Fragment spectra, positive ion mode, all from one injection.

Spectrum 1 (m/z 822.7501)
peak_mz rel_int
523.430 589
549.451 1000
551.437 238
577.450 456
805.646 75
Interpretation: Ion formula probably C51H100NO6+. A better scan would help confirm this. Some main peaks are unassigned, so the spectrum may be mixed. Retention 27.4 min.

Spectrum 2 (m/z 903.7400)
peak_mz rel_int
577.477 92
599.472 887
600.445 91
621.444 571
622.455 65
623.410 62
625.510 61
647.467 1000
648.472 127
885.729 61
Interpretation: Composition C57H100NaO6+; not identified further. A better scan would help confirm this. Retention 27.4 min.

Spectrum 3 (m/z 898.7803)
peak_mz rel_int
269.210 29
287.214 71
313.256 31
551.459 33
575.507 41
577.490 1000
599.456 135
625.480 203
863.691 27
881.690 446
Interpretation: Ion formula probably C57H104NO6+. Some main peaks are unassigned, so the spectrum may be mixed. Retention 27.4 min.

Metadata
Species: Homo sapiens
MS platform: LTQ Velos ETD
This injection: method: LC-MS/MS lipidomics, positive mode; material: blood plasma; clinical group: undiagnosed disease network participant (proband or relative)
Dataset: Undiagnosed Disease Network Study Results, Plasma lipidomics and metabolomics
